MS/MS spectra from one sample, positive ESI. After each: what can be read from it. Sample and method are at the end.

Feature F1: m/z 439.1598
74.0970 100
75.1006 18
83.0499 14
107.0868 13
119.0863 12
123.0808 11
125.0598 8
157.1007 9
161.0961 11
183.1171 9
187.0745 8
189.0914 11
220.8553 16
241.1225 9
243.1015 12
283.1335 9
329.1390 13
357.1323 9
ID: Best ion formula, uncertain: C21H27O10+. This scan alone may not settle the call. Some main peaks are unassigned, so the spectrum may be mixed. Retention 4.4 min.

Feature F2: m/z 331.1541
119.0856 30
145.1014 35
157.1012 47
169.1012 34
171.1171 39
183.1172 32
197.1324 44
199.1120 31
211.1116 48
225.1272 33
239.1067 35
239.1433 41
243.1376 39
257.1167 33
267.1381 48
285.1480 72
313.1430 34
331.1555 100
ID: Composition C19H23O5+; not identified further. Retention 4.8 min.
Assigned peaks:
- 119.0856 C9H11+
- 145.1014 C11H13+
- 157.1012 C12H13+
- 169.1012 C13H13+
- 171.1171 C13H15+
- 183.1172 C14H15+
- 197.1324 C15H17+
- 199.1120 C14H15O+
- 211.1116 C15H15O+
- 225.1272 C16H17O+
- 239.1067 C16H15O2+
- 239.1433 C17H19O+
- 267.1381 C18H19O2+
- 331.1555 C19H23O5+ precursor
Candidates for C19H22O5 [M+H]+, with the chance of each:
- CC(C)C1OC(=O)C=C2C1=CC1OC(=O)C3(C)C4OC4CC2(C)C13 (in silico), p=8%
- gibberellin A51-catabolite, C=C1CC23CC1CCC2C1=CC(=O)CC(C)(C(=O)O)C1C3C(=O)O, p=7%
- other, p=85%

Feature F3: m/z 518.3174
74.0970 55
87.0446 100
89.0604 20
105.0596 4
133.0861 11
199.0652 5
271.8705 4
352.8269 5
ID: Composition C22H48NO12+; not identified further. Likely class: Carboxylic acids and derivatives. This scan alone may not settle the call. Retention 4.2 min.
Assigned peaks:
- 87.0446 C4H7O2+
- 89.0604 C4H9O2+
- 133.0861 C6H13O3+

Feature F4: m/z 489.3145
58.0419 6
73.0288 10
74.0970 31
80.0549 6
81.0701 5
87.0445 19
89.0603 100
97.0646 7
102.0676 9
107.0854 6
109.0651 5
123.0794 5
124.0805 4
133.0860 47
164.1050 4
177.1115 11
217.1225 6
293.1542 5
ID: Best ion formula, uncertain: C22H46N2NaO8+. Another ion of the same compound would help confirm this. Retention 4.9 min.
Assigned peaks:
- 73.0288 C3H5O2+
- 74.0970 C4H12N+
- 81.0701 C6H9+
- 87.0445 C4H7O2+
- 89.0603 C4H9O2+
- 97.0646 C6H9O+
- 107.0854 C8H11+
- 109.0651 C7H9O+
- 123.0794 C6H12NaO+
- 133.0860 C6H13O3+
- 164.1050 C8H15NNaO+
- 217.1225 C14H17O2+

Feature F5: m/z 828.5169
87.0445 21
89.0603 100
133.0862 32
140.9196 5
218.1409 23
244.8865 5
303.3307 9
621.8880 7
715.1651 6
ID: [M+NH4]+ of C36H74O19; best candidate, uncertain: OCCOCCOCCOCCOCCOCCOCCOCCOCCOCCOCCOCCOCCOCCOCCOCCOCCOCCO. Retention 4.6 min.
Assigned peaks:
- 87.0445 C4H7O2+
- 89.0603 C4H9O2+
- 133.0862 C6H13O3+
Candidates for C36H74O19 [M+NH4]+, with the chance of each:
- OCCOCCOCCOCCOCCOCCOCCOCCOCCOCCOCCOCCOCCOCCOCCOCCOCCOCCO, p=66%
- other, p=34%

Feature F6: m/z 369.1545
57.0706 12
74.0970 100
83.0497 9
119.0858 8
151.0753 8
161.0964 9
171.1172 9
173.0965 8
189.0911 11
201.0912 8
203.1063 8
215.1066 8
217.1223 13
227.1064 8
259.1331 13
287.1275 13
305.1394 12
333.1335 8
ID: Ion C18H25O8+, likely [M+H]+ of C18H24O8; structure open. Some main peaks are unassigned, so the spectrum may be mixed. Retention 4.5 min.

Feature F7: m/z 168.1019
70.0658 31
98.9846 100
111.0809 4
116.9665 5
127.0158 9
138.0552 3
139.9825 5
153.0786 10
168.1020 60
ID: Best ion formula, uncertain: C9H14NO2+. This spectrum alone may not be enough to confirm it. Retention 4.5 min.

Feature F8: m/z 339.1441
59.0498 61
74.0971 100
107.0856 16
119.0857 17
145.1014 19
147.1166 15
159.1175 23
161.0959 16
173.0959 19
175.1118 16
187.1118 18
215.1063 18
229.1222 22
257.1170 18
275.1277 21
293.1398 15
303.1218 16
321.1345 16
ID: Ion C17H23O7+, likely [M+H]+ of C17H22O7; structure open. Retention 4.3 min.
Assigned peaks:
- 59.0498 C3H7O+
- 107.0856 C8H11+
- 119.0857 C9H11+
- 145.1014 C11H13+
- 147.1166 C11H15+
- 159.1175 C12H15+
- 161.0959 C11H13O+
- 173.0959 C12H13O+
- 175.1118 C12H15O+
- 187.1118 C13H15O+
- 229.1222 C15H17O2+
- 275.1277 C16H19O4+
- 293.1398 C16H21O5+
- 321.1345 C17H21O6+

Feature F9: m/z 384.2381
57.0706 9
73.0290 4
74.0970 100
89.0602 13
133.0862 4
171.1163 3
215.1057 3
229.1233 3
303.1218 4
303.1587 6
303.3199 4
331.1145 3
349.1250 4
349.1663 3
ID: Ranked ion formulas (unconfirmed): C20H34NO6+ (44% of fragment height). If C20H34NO6+: fragment formulas: 89.0602 C4H9O2+, 73.0290 C3H5O2+, 57.0706 C4H9+. Retention 4.8 min.

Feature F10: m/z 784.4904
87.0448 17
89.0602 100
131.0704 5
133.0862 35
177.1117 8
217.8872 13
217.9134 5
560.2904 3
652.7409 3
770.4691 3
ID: [M+NH4]+ of C34H70O18, probably HO-PEG17-OH, OCCOCCOCCOCCOCCOCCOCCOCCOCCOCCOCCOCCOCCOCCOCCOCCOCCO. Retention 4.5 min.
Assigned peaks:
- 87.0448 C4H7O2+
- 89.0602 C4H9O2+
- 131.0704 C6H11O3+
- 133.0862 C6H13O3+
Candidates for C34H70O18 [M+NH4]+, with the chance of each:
- HO-PEG17-OH, OCCOCCOCCOCCOCCOCCOCCOCCOCCOCCOCCOCCOCCOCCOCCOCCOCCO, p=86%
- other, p=14%

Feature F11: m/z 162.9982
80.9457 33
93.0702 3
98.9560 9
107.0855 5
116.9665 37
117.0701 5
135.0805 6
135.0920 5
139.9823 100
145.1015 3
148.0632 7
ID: Likely inorganic or metal-containing ion. This scan alone may not settle the call. Retention 4.8 min.

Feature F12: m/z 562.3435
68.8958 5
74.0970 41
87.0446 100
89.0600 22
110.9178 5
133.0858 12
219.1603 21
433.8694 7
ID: Best ion formula, uncertain: C24H52NO13+. Retention 4.4 min.
Assigned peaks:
- 74.0970 C4H12N+
- 87.0446 C4H7O2+
- 89.0600 C4H9O2+
- 133.0858 C6H13O3+
- 219.1603 C11H23O4+

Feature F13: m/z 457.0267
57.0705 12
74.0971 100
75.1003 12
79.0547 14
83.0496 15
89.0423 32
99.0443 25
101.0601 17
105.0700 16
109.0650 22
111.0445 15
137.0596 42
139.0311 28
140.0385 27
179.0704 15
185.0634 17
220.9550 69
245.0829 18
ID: Small ions: 111.0445 C6H7O2+, 109.0650 C7H9O+, 105.0700 C8H9+, 101.0601 C5H9O2+, 99.0443 C5H7O2+, 83.0496 C5H7O+, 79.0547 C6H7+, 74.0971 C4H12N+. Retention 4.5 min.

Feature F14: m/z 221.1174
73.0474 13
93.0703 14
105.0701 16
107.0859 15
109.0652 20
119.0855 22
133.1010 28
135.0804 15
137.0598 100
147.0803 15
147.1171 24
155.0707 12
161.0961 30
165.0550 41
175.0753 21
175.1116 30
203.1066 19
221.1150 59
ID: Neutral losses: CH2O2 to 175.1116, C4H8 to 165.0550, C2H4O2 to 161.0961, C2H2O3 to 147.1171. Ranked ion formulas (unconfirmed): C13H17O3+ (61% of fragment height). If C13H17O3+: peaks explained: 203.1066 C13H15O2+, 175.1116 C12H15O+, 175.0753 C11H11O2+, 165.0550 C9H9O3+, 161.0961 C11H13O+, 155.0707 C8H11O3+, 147.1171 C11H15+, 147.0803 C10H11O+, 137.0598 C8H9O2+, 135.0804 C9H11O+, 133.1010 C10H13+, 119.0855 C9H11+, 109.0652 C7H9O+, 107.0859 C8H11+, 105.0701 C8H9+, 93.0703 C7H9+. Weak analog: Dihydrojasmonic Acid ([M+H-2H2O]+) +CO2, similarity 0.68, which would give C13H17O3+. Retention 4.7 min.

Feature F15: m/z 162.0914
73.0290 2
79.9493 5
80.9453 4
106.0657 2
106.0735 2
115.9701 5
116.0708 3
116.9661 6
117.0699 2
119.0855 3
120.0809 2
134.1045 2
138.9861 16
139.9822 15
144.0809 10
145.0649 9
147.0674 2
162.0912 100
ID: Ion C10H12NO+, likely [M+H]+ of C10H11NO; structure open. Retention 4.9 min.

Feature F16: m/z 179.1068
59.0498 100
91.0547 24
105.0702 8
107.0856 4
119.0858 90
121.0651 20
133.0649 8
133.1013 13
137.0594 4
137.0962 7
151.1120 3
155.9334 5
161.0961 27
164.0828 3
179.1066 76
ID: Ion C11H15O2+, likely [M+H]+ of C11H14O2; structure open. Retention 4.7 min.
Assigned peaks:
- 59.0498 C3H7O+
- 91.0547 C7H7+
- 105.0702 C8H9+
- 107.0856 C8H11+
- 119.0858 C9H11+
- 121.0651 C8H9O+
- 133.0649 C9H9O+
- 133.1013 C10H13+
- 137.0594 C8H9O2+
- 137.0962 C9H13O+
- 161.0961 C11H13O+
- 179.1066 C11H15O2+ precursor

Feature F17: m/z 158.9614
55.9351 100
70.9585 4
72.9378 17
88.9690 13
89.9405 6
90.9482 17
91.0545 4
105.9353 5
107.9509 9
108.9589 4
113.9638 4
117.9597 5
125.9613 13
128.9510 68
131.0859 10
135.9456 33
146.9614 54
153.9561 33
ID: Likely inorganic or metal-containing ion. Retention 4.8 min.

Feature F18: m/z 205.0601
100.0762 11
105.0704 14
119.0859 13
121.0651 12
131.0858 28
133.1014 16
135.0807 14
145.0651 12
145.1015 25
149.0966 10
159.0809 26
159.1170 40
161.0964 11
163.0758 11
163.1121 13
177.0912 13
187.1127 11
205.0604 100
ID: Best ion formula, uncertain: C6H15NaO4P+. Another ion of the same compound would help confirm this. Some main peaks are unassigned, so the spectrum may be mixed. Retention 4.5 min.

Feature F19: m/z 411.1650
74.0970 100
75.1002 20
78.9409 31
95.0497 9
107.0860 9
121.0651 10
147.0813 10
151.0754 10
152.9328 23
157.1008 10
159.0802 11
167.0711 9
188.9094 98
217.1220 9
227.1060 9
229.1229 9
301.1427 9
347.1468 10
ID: Composition C20H27O9+; not identified further. This scan alone may not settle the call. Some main peaks are unassigned, so the spectrum may be mixed. Retention 4.9 min.

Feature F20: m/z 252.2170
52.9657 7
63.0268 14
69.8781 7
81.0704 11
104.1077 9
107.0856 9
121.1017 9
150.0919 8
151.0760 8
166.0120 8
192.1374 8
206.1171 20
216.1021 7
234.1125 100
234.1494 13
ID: Small ions: 104.1077 C5H14NO+. Retention 4.4 min.

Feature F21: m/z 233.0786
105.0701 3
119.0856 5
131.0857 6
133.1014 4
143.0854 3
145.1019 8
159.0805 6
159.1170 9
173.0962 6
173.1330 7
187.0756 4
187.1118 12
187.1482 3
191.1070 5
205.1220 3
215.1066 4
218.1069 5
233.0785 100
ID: Ion C11H14NaO4+, likely [M+Na]+ of C11H14O4; structure open. Retention 4.9 min.

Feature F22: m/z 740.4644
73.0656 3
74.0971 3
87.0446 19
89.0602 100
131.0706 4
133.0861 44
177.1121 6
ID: [M+NH4]+ of C32H66O17, probably HO-PEG16-OH, OCCOCCOCCOCCOCCOCCOCCOCCOCCOCCOCCOCCOCCOCCOCCOCCO. Likely class: Organooxygen compounds. Retention 4.3 min.
Assigned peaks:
- 87.0446 C4H7O2+
- 89.0602 C4H9O2+
- 131.0706 C6H11O3+
- 133.0861 C6H13O3+
- 177.1121 C8H17O4+
Candidates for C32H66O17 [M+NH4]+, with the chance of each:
- HO-PEG16-OH, OCCOCCOCCOCCOCCOCCOCCOCCOCCOCCOCCOCCOCCOCCOCCOCCO, p=84%
- other, p=16%

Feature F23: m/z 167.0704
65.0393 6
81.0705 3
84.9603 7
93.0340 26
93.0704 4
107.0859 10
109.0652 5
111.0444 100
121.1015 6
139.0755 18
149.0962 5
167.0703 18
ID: [M+H]+ of C9H10O3, probably 3-Ethoxy-4-hydroxybenzaldehyde, CCOc1cc(C=O)ccc1O. This scan alone may not settle the call. Retention 4.6 min.
Assigned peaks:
- 65.0393 C5H5+
- 93.0340 C6H5O+
- 93.0704 C7H9+
- 109.0652 C7H9O+
- 111.0444 C6H7O2+
- 139.0755 C8H11O2+
- 167.0703 C9H11O3+ precursor
Candidates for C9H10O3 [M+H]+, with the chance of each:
- 3-Ethoxy-4-hydroxybenzaldehyde, CCOc1cc(C=O)ccc1O, p=70%
- other, p=30%

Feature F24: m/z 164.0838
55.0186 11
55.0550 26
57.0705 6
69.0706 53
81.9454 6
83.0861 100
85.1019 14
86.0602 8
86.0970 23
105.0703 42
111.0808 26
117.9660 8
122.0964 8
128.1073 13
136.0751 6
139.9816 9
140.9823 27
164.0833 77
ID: Neutral losses: HCl to 128.1073. Small ions: 128.1073 C7H14NO+, 111.0808 C7H11O+, 105.0703 C8H9+, 86.0970 C5H12N+, 86.0602 C4H8NO+, 85.1019 C6H13+, 83.0861 C6H11+, 69.0706 C5H9+, 57.0705 C4H9+. Often a marker: 86.0970 (leucine or isoleucine immonium); isomers are possible. Retention 4.7 min.

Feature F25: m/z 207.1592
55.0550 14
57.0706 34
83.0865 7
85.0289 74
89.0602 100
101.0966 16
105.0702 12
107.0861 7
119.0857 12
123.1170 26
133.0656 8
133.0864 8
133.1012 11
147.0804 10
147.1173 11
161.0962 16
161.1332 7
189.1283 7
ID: [M+H]+ of C10H22O4; probably Triethylene glycol monobutyl ether, CCCCOCCOCCOCCO or a near isomer. Retention 4.4 min.
Assigned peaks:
- 55.0550 C4H7+
- 57.0706 C4H9+
- 83.0865 C6H11+
- 85.0289 C4H5O2+
- 89.0602 C4H9O2+
- 101.0966 C6H13O+
- 105.0702 C8H9+
- 107.0861 C8H11+
- 119.0857 C9H11+
- 123.1170 C9H15+
- 133.0864 C6H13O3+
Candidates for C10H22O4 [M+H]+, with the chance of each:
- Triethylene glycol monobutyl ether, CCCCOCCOCCOCCO, p=49%
- other, p=51%

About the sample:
Source given for the study: environmental samples
Acquired on: Q Exactive HF
Preparation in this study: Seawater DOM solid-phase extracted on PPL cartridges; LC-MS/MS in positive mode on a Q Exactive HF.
Material: seawater dissolved organic matter
Setting: ocean cast 36
Method: LC-MS/MS positive mode, Q Exactive HF
Extract: PPL solid-phase extraction
Project: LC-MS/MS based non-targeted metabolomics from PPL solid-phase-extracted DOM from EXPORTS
Tags: DOM, LC-MS/MS
